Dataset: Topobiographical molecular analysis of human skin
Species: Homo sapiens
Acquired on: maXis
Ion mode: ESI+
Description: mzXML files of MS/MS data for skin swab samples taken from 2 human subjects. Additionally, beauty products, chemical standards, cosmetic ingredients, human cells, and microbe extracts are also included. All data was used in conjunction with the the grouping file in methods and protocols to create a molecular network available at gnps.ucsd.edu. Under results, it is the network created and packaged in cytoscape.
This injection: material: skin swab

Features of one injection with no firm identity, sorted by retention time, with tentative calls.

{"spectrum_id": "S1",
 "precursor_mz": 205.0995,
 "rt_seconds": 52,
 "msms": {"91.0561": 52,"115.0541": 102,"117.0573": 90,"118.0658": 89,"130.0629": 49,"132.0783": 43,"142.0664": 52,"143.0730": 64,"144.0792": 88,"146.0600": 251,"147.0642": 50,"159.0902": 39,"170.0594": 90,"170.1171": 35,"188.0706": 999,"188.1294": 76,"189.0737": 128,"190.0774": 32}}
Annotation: Likely Tryptophan, NC(Cc1c[nH]c2ccccc12)C(=O)O (C11H12N2O2, [M+H]+). Class: Indoles and derivatives. (p = 0.80).
Possible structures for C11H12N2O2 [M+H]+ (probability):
- Tryptophan, NC(Cc1c[nH]c2ccccc12)C(=O)O 80%
- other 20%
Peak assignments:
- 188.0706: C11H10NO2+ (NH3 lost)
- 170.0594: C11H8NO+ (H2O + NH3 lost)
- 146.0600: C9H8NO+ (C2H5NO lost)
- 144.0792: C10H10N+ (CH3NO2 lost)
- 132.0783: C9H10N+ (C2H3NO2 lost)
- 130.0629: C9H8N+ indolylmethyl (quinolinium)
- 118.0658: C8H8N+ (C3H5NO2 lost)
- 115.0541: C9H7+ (C2H6N2O2 lost)

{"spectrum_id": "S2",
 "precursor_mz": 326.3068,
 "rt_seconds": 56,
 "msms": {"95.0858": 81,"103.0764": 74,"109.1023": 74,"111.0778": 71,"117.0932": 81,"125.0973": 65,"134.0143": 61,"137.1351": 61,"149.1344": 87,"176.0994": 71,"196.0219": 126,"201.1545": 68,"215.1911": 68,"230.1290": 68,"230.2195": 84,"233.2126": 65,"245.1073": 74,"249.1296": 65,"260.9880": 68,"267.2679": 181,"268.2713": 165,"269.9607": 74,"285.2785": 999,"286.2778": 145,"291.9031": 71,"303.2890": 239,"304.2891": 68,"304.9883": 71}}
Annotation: Best ion formula, uncertain: C20H40NO2+. (p = 0.84).
Possible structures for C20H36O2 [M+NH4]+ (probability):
- Sclareol, C=CC(C)(O)CCC1C(C)(O)CCC2C(C)(C)CCCC21C 28%
- other 72%
Peak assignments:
- 285.2785: C18H37O2+ (C2H3N lost)
- 267.2679: C18H35O+ (C2H5NO lost)
- 109.1023: C8H13+
- 103.0764: C5H11O2+
- 95.0858: C7H11+

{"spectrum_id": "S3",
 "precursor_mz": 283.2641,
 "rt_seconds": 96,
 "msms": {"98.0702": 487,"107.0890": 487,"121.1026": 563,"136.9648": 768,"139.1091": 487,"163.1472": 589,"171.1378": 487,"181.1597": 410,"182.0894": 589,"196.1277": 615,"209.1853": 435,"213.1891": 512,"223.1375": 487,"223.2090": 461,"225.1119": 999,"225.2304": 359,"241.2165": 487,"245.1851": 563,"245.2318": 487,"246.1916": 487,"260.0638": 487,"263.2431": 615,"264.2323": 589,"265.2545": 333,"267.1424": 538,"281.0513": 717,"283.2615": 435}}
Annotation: Best ion formula, uncertain: C18H35O2+. Some main peaks are unassigned, so the spectrum may be mixed.

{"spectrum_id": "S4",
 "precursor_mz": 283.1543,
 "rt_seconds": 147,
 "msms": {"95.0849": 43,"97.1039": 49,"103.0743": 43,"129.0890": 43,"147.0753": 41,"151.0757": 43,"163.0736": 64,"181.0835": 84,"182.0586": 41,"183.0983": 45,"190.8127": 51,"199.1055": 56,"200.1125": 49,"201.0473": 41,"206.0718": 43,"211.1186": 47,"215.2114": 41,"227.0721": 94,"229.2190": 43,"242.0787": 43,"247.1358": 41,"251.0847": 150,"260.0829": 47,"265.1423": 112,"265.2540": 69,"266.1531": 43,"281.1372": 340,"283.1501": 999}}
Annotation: Best ion formula, uncertain: C15H23O5+. This scan alone may not settle the call.

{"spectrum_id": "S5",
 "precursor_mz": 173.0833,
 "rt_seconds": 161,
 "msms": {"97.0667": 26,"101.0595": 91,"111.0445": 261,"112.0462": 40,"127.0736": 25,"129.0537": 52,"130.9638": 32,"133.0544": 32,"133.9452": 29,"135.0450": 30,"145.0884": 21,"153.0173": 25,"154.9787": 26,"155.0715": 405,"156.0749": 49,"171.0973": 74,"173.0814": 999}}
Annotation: Likely formula C8H12O4 ([M+H]+, ion C8H13O4+).

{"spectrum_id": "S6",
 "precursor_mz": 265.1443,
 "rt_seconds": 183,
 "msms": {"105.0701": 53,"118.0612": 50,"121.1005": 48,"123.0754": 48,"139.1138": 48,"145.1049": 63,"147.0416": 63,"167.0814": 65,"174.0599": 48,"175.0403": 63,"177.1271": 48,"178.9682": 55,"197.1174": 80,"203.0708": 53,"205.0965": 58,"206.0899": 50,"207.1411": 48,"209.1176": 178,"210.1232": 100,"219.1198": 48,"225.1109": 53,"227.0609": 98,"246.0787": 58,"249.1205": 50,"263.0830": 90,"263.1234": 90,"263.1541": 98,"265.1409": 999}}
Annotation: Best ion formula, uncertain: C15H21O4+. This scan alone may not settle the call.

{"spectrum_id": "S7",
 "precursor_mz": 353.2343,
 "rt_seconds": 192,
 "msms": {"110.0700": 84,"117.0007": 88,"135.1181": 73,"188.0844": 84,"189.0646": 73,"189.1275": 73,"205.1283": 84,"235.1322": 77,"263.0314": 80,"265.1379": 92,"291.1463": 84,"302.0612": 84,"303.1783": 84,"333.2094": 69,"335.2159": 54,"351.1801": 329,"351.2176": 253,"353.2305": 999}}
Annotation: Best ion formula, uncertain: C20H33O5+. This scan alone may not settle the call.

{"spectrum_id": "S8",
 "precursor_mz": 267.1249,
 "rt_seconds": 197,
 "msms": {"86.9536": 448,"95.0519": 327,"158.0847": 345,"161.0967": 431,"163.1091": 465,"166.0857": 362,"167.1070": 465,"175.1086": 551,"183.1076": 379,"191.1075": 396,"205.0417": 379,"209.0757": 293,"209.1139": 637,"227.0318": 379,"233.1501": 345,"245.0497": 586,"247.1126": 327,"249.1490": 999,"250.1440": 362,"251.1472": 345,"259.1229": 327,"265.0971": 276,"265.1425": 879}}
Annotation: Best ion formula, uncertain: C14H19O5+. This scan alone may not settle the call.

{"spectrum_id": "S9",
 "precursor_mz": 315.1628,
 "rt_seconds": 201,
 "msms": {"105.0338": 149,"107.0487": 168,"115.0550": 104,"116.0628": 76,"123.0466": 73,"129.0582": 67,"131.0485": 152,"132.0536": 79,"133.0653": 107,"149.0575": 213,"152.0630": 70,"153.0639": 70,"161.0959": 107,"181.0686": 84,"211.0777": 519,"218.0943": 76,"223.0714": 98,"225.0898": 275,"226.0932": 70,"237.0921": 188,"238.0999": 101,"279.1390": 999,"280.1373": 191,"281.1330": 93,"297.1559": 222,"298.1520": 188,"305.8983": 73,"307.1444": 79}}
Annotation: Reads as metal adduct ion. (p = 0.55)

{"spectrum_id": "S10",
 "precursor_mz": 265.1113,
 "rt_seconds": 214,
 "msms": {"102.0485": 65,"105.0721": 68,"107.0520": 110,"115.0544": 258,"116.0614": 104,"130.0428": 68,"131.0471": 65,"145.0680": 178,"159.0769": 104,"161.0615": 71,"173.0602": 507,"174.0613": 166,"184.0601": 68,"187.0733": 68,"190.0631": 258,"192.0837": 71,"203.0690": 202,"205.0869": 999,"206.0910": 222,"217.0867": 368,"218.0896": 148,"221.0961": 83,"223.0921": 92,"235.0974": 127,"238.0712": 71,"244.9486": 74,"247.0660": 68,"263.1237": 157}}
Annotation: Reads as metal adduct ion. (p = 0.55)

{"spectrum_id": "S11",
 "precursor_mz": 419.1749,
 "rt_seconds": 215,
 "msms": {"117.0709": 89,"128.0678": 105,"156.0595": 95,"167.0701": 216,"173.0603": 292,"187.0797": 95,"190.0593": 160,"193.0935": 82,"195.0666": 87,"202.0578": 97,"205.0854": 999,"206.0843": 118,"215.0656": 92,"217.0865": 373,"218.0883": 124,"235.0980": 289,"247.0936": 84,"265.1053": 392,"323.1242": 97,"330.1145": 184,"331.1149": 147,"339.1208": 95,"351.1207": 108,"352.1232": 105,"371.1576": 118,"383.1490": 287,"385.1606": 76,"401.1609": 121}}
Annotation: Reads as metal adduct ion. (p = 0.55)

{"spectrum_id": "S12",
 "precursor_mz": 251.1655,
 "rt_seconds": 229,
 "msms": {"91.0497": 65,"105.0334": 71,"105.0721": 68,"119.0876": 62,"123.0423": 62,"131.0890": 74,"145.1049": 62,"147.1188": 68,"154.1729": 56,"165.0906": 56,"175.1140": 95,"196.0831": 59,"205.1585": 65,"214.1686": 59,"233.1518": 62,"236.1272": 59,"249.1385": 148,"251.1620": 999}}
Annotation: Best ion formula, uncertain: C15H23O3+. This scan alone may not settle the call.

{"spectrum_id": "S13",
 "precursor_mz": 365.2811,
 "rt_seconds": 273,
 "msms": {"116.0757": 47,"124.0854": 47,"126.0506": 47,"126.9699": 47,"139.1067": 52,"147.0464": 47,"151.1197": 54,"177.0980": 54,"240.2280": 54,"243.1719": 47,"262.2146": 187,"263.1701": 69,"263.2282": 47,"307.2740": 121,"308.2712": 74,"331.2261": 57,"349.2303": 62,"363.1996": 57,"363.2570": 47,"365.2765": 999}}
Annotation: [M+Na]+ of C19H38N2O3; a weak lead is Lauramidopropyl betaine, CCCCCCCCCCCC(=O)NCCC[N+](C)(C)CC(=O)[O-] or something close to it. (p = 0.57).
Possible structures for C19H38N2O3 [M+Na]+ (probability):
- Lauramidopropyl betaine, CCCCCCCCCCCC(=O)NCCC[N+](C)(C)CC(=O)[O-] 34%
- other 66%
Peak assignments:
- 365.2765: C19H38N2NaO3+ precursor
- 307.2740: C19H35N2O+ (H3NaO2 lost)
- 263.1701: C13H24N2NaO2+
- 240.2280: C15H30NO+
- 177.0980: C8H14N2NaO+
- 151.1197: C7H16N2Na+
- 139.1067: C7H16NaO+
- 126.0506: C4H9NNaO2+

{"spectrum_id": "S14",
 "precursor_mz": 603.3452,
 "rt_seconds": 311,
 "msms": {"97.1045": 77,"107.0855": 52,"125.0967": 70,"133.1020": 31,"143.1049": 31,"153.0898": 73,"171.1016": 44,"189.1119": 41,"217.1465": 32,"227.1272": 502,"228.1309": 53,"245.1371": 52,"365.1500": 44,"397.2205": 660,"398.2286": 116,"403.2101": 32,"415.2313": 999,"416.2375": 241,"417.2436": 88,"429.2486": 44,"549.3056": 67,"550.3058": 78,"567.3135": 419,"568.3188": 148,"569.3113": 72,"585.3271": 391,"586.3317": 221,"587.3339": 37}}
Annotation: Best ion formula, uncertain: C30H51O12+.
Peak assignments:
- 585.3271: C30H49O11+ (H2O lost)
- 567.3135: C30H47O10+ (2 H2O lost)
- 549.3056: C30H45O9+ (3 H2O lost)
- 429.2486: C22H37O8+
- 415.2313: C21H35O8+
- 397.2205: C21H33O7+
- 245.1371: C12H21O5+
- 227.1272: C12H19O4+
- 189.1119: C9H17O4+
- 171.1016: C9H15O3+
- 153.0898: C9H13O2+
- 125.0967: C8H13O+
- 107.0855: C8H11+

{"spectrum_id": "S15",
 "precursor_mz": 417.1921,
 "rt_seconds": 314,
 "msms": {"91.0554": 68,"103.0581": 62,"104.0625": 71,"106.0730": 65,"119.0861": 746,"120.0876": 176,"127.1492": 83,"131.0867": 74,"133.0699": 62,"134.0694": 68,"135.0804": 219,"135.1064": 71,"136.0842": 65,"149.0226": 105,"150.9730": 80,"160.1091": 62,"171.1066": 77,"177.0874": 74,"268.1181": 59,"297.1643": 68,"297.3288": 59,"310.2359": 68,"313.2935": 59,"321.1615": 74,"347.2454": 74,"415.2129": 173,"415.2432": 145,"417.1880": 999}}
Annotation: Best ion formula, uncertain: C23H29O7+. This scan alone may not settle the call. (p = 0.79).
Peak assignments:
- 417.1880: C23H29O7+ precursor
- 149.0226: C8H5O3+
- 135.0804: C9H11O+
- 131.0867: C10H11+
- 127.1492: C9H19+
- 119.0861: C9H11+
- 91.0554: C7H7+

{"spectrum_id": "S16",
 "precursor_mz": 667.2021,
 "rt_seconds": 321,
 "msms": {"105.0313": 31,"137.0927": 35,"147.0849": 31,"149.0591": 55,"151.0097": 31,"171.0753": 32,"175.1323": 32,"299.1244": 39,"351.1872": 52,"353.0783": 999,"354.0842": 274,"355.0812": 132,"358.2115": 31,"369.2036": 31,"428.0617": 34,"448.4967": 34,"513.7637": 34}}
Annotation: Best ion formula, uncertain: C32H36NaO14+. This scan alone may not settle the call. (p = 0.69).
Peak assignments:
- 351.1872: C21H28NaO3+
- 149.0591: C9H9O2+

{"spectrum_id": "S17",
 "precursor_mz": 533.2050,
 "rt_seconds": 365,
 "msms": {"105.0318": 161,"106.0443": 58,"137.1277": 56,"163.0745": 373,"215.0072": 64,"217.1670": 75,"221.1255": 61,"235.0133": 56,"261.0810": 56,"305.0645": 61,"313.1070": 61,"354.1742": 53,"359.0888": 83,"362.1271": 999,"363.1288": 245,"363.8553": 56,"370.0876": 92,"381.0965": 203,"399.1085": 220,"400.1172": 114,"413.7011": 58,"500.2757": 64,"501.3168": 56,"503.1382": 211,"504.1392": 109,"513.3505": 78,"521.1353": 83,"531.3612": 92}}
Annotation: Tentatively C#CCN(Cc1cc2c(=O)[nH]c(C)nc2cc1C)c1ccc(C(=O)NC(CCc2nn[nH]n2)C(=O)O)c(F)c1 (C26H25FN8O4, [M+H]+). This scan alone may not settle the call. (p = 0.65).
Possible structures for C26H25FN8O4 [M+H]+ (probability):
- C#CCN(Cc1cc2c(=O)[nH]c(C)nc2cc1C)c1ccc(C(=O)NC(CCc2nn[nH]n2)C(=O)O)c(F)c1 65%
- other 35%
Peak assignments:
- 105.0318: C7H5O+

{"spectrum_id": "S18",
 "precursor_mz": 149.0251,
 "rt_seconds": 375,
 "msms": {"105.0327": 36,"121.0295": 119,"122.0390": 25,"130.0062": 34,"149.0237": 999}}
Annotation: Best ion formula, uncertain: C8H5O3+. (p = 0.81).
Peak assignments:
- 149.0237: C8H5O3+ precursor
- 121.0295: C7H5O2+ (CO lost)
- 105.0327: C7H5O+ (CO2 lost)

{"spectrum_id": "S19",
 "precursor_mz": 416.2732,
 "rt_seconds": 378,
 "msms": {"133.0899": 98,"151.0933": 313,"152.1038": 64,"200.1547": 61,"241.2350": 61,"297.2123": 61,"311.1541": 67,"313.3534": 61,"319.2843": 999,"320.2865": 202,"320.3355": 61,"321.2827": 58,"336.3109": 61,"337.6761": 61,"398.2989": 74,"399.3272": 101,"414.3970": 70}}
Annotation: Best ion formula, uncertain: C23H39NNaO4+. Another ion of the same compound would help confirm this.
